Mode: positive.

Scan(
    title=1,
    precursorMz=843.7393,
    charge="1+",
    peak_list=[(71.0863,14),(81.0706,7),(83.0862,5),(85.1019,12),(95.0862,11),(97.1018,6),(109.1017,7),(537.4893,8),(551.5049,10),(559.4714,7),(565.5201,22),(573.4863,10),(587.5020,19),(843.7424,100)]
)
Ion formula probably C52H100NaO6+. It comes off at 1353 s. Collision energy 27.5.
Peaks:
- 843.7424 C52H100NaO6+ (precursor)
- 587.5020 C36H68NaO4+
- 573.4863 C35H66NaO4+
- 559.4714 C34H64NaO4+
- 109.1017 C8H13+
- 97.1018 C7H13+
- 95.0862 C7H11+
- 85.1019 C6H13+
- 83.0862 C6H11+
- 81.0706 C6H9+
- 71.0863 C5H11+

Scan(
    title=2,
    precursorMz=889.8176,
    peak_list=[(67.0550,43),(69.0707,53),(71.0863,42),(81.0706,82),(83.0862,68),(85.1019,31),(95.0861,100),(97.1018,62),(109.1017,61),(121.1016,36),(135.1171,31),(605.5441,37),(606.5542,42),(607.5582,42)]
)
Ion formula probably C57H107O6+. It comes off at 1356 s. Collision energy 27.5.

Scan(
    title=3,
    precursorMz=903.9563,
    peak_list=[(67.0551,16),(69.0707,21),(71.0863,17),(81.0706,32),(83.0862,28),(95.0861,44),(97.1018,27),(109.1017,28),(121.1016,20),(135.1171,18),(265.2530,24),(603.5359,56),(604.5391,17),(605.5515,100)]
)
By mass alone: 109.1017 C8H13+, 97.1018 C7H13+, 95.0861 C7H11+, 83.0862 C6H11+, 81.0706 C6H9+, 71.0863 C5H11+, 69.0707 C5H9+, 67.0551 C5H7+. No formula scored well. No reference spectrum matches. The spectrum may be mixed. It comes off at 1358 s. Collision energy 27.5.

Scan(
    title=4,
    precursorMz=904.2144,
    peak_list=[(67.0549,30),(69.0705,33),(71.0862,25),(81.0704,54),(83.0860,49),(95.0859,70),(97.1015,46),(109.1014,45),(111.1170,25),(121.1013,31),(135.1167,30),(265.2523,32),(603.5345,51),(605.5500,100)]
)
By mass alone: 111.1170 C8H15+, 109.1014 C8H13+, 97.1015 C7H13+, 95.0859 C7H11+, 83.0860 C6H11+, 81.0704 C6H9+, 71.0862 C5H11+, 69.0705 C5H9+, 67.0549 C5H7+. No formula scored well. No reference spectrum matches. The spectrum may be mixed. It comes off at 1359 s. Collision energy 27.5.

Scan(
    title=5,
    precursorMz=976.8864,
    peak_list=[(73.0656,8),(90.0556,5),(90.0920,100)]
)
By mass alone: 90.0920 C4H12NO+, 73.0656 C4H9O+. No formula scored well. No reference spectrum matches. It comes off at 1359 s. Collision energy 27.5.

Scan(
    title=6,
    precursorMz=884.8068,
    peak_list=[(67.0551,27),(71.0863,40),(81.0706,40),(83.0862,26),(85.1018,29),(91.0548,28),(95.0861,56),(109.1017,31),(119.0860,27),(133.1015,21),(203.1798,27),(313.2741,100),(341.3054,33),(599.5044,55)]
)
Ion formula probably C57H106NO5+. This ion alone may not settle the call. (p = 0.83). It comes off at 1360 s. Collision energy 27.5.
Peaks:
- 599.5044 C39H67O4+
- 341.3054 C21H41O3+
- 313.2741 C19H37O3+
- 203.1798 C15H23+
- 133.1015 C10H13+
- 119.0860 C9H11+
- 109.1017 C8H13+
- 95.0861 C7H11+
- 91.0548 C7H7+
- 85.1018 C6H13+
- 83.0862 C6H11+
- 81.0706 C6H9+
- 71.0863 C5H11+
- 67.0551 C5H7+

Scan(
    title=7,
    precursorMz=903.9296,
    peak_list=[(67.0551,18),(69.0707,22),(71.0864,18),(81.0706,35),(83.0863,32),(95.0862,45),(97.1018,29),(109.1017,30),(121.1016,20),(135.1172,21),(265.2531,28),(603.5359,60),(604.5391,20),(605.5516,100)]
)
By mass alone: 109.1017 C8H13+, 97.1018 C7H13+, 95.0862 C7H11+, 83.0863 C6H11+, 81.0706 C6H9+, 71.0864 C5H11+, 69.0707 C5H9+, 67.0551 C5H7+. No formula scored well. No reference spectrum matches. The spectrum may be mixed. It comes off at 1360 s. Collision energy 27.5.

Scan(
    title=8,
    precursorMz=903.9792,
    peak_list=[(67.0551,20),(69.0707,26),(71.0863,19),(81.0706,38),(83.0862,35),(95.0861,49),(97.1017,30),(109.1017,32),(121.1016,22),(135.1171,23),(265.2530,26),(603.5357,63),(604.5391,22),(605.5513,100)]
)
By mass alone: 109.1017 C8H13+, 97.1017 C7H13+, 95.0861 C7H11+, 83.0862 C6H11+, 81.0706 C6H9+, 71.0863 C5H11+, 69.0707 C5H9+, 67.0551 C5H7+. No formula scored well. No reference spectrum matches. The spectrum may be mixed. It comes off at 1361 s. Collision energy 27.5.

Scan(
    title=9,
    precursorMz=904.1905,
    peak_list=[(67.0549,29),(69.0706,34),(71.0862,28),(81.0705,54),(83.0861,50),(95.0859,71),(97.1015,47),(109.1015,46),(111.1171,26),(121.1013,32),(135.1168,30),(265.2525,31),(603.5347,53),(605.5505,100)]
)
By mass alone: 111.1171 C8H15+, 109.1015 C8H13+, 97.1015 C7H13+, 95.0859 C7H11+, 83.0861 C6H11+, 81.0705 C6H9+, 71.0862 C5H11+, 69.0706 C5H9+, 67.0549 C5H7+. No formula scored well. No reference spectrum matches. The spectrum may be mixed. It comes off at 1361 s. Collision energy 27.5.

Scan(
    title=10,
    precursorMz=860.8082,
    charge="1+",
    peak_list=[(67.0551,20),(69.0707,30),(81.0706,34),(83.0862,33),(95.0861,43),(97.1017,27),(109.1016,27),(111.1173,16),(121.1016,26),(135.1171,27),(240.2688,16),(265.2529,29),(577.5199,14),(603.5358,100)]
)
Likely formula C55H102O5 ([M+NH4]+, ion C55H106NO5+). (p = 0.82). It comes off at 1362 s. Collision energy 27.5.
Peaks:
- 603.5358 C39H71O4+
- 577.5199 C37H69O4+
- 265.2529 C18H33O+
- 240.2688 C16H34N+
- 111.1173 C8H15+
- 109.1016 C8H13+
- 97.1017 C7H13+
- 95.0861 C7H11+
- 83.0862 C6H11+
- 81.0706 C6H9+
- 69.0707 C5H9+
- 67.0551 C5H7+

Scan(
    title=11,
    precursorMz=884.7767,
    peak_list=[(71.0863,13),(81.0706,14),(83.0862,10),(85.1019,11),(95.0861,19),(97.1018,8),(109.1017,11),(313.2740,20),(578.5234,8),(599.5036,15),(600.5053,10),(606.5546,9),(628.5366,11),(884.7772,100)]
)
Ion formula C55H104NaO6+; adduct and structure open. The selected precursor is its M+1 isotope peak. (p = 0.93) The spectrum may be mixed. It comes off at 1363 s. Collision energy 27.5.

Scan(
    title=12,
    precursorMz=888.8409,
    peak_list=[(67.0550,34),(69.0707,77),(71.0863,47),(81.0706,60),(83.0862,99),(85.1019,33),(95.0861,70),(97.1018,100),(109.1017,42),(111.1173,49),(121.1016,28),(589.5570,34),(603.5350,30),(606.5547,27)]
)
Ion formula probably C57H110NO5+. The spectrum may be mixed. It comes off at 1364 s. Collision energy 27.5.
Peaks:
- 589.5570 C39H73O3+
- 111.1173 C8H15+
- 109.1017 C8H13+
- 97.1018 C7H13+
- 95.0861 C7H11+
- 85.1019 C6H13+
- 83.0862 C6H11+
- 81.0706 C6H9+
- 71.0863 C5H11+
- 69.0707 C5H9+
- 67.0550 C5H7+

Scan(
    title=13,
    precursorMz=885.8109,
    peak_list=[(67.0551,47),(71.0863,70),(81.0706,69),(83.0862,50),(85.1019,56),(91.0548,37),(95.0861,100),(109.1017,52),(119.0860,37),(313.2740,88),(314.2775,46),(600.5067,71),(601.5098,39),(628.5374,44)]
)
By mass alone: 119.0860 C9H11+, 109.1017 C8H13+, 95.0861 C7H11+, 91.0548 C7H7+, 85.1019 C6H13+, 83.0862 C6H11+, 81.0706 C6H9+, 71.0863 C5H11+, 67.0551 C5H7+. No formula scored well. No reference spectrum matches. It comes off at 1364 s. Collision energy 27.5.

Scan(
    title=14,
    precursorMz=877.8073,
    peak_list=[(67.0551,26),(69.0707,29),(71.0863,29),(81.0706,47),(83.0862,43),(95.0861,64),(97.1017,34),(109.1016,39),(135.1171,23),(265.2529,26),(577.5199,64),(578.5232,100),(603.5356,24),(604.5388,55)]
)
Ion formula C55H106NO6+; adduct and structure open. The selected precursor is its M+1 isotope peak. (p = 0.98). It comes off at 1365 s. Collision energy 27.5.

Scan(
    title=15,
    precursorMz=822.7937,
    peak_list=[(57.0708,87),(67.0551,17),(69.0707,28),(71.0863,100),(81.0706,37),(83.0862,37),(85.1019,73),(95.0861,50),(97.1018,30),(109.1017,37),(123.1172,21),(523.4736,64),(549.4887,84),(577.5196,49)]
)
Ion formula probably C52H104NO5+. The spectrum may be mixed. It comes off at 1367 s. Collision energy 27.5.
Peaks:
- 523.4736 C33H63O4+
- 109.1017 C8H13+
- 97.1018 C7H13+
- 95.0861 C7H11+
- 85.1019 C6H13+
- 83.0862 C6H11+
- 81.0706 C6H9+
- 71.0863 C5H11+
- 69.0707 C5H9+
- 67.0551 C5H7+
- 57.0708 C4H9+

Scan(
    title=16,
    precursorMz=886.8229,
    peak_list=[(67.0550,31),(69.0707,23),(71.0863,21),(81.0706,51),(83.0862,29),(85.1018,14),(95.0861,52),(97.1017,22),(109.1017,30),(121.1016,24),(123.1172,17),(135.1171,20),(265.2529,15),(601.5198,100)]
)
Likely formula C57H104O5 ([M+NH4]+, ion C57H108NO5+). (p = 0.74). It comes off at 1368 s. Collision energy 27.5.
Peaks:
- 601.5198 C39H69O4+
- 265.2529 C18H33O+
- 109.1017 C8H13+
- 97.1017 C7H13+
- 95.0861 C7H11+
- 85.1018 C6H13+
- 83.0862 C6H11+
- 81.0706 C6H9+
- 71.0863 C5H11+
- 69.0707 C5H9+
- 67.0550 C5H7+

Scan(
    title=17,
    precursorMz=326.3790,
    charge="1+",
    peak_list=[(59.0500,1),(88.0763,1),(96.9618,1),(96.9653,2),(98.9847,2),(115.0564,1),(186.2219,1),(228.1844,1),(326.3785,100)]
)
Ion formula C22H48N+; adduct and structure open. This scan alone may not settle the call. It comes off at 1369 s. Collision energy 27.5.

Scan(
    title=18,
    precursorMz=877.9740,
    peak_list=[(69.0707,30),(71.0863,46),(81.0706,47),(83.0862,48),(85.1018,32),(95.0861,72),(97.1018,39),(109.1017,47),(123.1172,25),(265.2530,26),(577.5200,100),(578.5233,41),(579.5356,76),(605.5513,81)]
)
By mass alone: 109.1017 C8H13+, 97.1018 C7H13+, 95.0861 C7H11+, 85.1018 C6H13+, 83.0862 C6H11+, 81.0706 C6H9+, 71.0863 C5H11+, 69.0707 C5H9+. No formula scored well. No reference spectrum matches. The spectrum may be mixed. It comes off at 1369 s. Collision energy 27.5.

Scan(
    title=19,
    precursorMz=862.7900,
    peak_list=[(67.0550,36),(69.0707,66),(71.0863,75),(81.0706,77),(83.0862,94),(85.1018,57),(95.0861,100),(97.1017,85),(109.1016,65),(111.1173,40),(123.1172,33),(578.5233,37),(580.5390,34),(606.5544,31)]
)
Ion formula probably C54H104NO6+. It comes off at 1370 s. Collision energy 27.5.
Peaks:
- 111.1173 C8H15+
- 109.1016 C8H13+
- 97.1017 C7H13+
- 95.0861 C7H11+
- 85.1018 C6H13+
- 83.0862 C6H11+
- 81.0706 C6H9+
- 71.0863 C5H11+
- 69.0707 C5H9+
- 67.0550 C5H7+

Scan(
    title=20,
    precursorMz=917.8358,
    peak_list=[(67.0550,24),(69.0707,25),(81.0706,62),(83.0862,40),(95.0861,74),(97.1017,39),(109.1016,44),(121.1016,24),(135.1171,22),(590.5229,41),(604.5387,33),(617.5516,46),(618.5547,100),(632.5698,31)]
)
Ion formula C58H110NO6+; adduct and structure open. Class: Glycerolipids. The selected precursor is its M+1 isotope peak. (p = 0.91). It comes off at 1371 s. Collision energy 27.5.

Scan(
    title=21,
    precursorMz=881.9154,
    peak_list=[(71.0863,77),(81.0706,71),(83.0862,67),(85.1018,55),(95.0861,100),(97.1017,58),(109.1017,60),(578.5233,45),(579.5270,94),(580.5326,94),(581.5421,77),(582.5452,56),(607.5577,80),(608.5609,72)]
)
By mass alone: 109.1017 C8H13+, 97.1017 C7H13+, 95.0861 C7H11+, 85.1018 C6H13+, 83.0862 C6H11+, 81.0706 C6H9+, 71.0863 C5H11+. No formula scored well. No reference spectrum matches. The spectrum may be mixed. It comes off at 1374 s. Collision energy 27.5.

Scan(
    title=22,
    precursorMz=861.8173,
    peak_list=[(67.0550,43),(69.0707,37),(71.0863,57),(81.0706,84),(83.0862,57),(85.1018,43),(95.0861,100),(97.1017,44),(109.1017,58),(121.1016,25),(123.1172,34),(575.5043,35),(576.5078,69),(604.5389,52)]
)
By mass alone: 109.1017 C8H13+, 97.1017 C7H13+, 95.0861 C7H11+, 85.1018 C6H13+, 83.0862 C6H11+, 81.0706 C6H9+, 71.0863 C5H11+, 69.0707 C5H9+, 67.0550 C5H7+. No formula scored well. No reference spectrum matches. It comes off at 1381 s. Collision energy 27.5.

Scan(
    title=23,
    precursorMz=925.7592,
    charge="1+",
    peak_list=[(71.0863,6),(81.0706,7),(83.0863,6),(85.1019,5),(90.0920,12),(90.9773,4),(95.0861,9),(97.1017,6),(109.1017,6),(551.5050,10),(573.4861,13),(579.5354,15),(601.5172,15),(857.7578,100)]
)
By mass alone: 109.1017 C8H13+, 97.1017 C7H13+, 95.0861 C7H11+, 90.0920 C4H12NO+, 83.0863 C6H11+, 81.0706 C6H9+, 71.0863 C5H11+. No formula scored well. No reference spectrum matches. It comes off at 1381 s. Collision energy 27.5.

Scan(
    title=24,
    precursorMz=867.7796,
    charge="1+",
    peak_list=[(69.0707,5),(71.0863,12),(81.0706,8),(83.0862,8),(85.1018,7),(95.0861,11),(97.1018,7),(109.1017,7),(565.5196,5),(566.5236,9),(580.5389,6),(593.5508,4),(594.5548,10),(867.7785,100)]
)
Ion formula probably C55H104NaO5+. It comes off at 1382 s. Collision energy 27.5.
Peaks:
- 867.7785 C55H104NaO5+ (precursor)
- 593.5508 C36H74NaO4+
- 565.5196 C34H70NaO4+
- 109.1017 C8H13+
- 97.1018 C7H13+
- 95.0861 C7H11+
- 85.1018 C6H13+
- 83.0862 C6H11+
- 81.0706 C6H9+
- 71.0863 C5H11+
- 69.0707 C5H9+

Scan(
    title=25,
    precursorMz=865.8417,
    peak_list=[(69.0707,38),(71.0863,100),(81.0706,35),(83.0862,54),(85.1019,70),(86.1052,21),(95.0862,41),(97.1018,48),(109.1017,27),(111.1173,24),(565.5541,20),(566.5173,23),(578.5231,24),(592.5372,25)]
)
By mass alone: 111.1173 C8H15+, 109.1017 C8H13+, 97.1018 C7H13+, 95.0862 C7H11+, 85.1019 C6H13+, 83.0862 C6H11+, 81.0706 C6H9+, 71.0863 C5H11+, 69.0707 C5H9+. No formula scored well. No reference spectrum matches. It comes off at 1382 s. Collision energy 27.5.

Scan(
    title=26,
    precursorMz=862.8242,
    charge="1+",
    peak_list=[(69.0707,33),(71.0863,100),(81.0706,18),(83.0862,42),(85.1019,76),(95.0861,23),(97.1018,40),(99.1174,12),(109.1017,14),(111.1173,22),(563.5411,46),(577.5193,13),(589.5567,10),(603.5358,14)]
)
Ion formula probably C55H108NO5+. It comes off at 1383 s. Collision energy 27.5.
Peaks:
- 589.5567 C39H73O3+
- 563.5411 C37H71O3+
- 111.1173 C8H15+
- 109.1017 C8H13+
- 99.1174 C7H15+
- 97.1018 C7H13+
- 95.0861 C7H11+
- 85.1019 C6H13+
- 83.0862 C6H11+
- 81.0706 C6H9+
- 71.0863 C5H11+
- 69.0707 C5H9+

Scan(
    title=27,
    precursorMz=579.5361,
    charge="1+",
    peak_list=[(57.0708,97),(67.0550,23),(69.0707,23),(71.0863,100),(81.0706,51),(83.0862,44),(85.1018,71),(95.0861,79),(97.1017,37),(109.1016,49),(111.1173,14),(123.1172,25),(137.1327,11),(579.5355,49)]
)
Likely formula C37H72O5 ([M+H-H2O]+, ion C37H71O4+). (p = 0.86). It comes off at 1384 s. Collision energy 27.5.
Peaks:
- 579.5355 C37H71O4+ (precursor)
- 111.1173 C8H15+
- 109.1016 C8H13+
- 97.1017 C7H13+
- 95.0861 C7H11+
- 85.1018 C6H13+
- 83.0862 C6H11+
- 81.0706 C6H9+
- 71.0863 C5H11+
- 69.0707 C5H9+
- 67.0550 C5H7+
- 57.0708 C4H9+

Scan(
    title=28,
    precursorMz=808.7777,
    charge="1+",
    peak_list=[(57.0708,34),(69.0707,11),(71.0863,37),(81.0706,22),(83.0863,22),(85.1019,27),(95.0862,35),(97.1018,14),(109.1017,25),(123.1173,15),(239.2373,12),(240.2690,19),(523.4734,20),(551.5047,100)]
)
Ion formula probably C51H102NO5+. (p = 0.68). It comes off at 1387 s. Collision energy 27.5.
Peaks:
- 551.5047 C35H67O4+
- 523.4734 C33H63O4+
- 240.2690 C16H34N+
- 239.2373 C16H31O+
- 109.1017 C8H13+
- 97.1018 C7H13+
- 95.0862 C7H11+
- 85.1019 C6H13+
- 83.0863 C6H11+
- 81.0706 C6H9+
- 71.0863 C5H11+
- 69.0707 C5H9+
- 57.0708 C4H9+

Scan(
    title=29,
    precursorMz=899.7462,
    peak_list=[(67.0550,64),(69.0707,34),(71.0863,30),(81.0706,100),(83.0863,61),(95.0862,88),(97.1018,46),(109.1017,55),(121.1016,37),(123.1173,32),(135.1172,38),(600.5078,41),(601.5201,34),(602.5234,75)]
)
Ion formula probably C55H104KO6+. It comes off at 1387 s. Collision energy 27.5.
Peaks:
- 601.5201 C39H69O4+
- 109.1017 C8H13+
- 97.1018 C7H13+
- 95.0862 C7H11+
- 83.0863 C6H11+
- 81.0706 C6H9+
- 71.0863 C5H11+
- 69.0707 C5H9+
- 67.0550 C5H7+

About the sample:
Organism or sample type: Homo sapiens
Mass spectrometer: Thermo Q Exactive Orbitrap
Clinical group: healthy
Extract: hexane phase (neutral lipids)
Material: adipose tissue
Sample metadata: extraction phase: HEX; sample source: Abdominal WAT
Study: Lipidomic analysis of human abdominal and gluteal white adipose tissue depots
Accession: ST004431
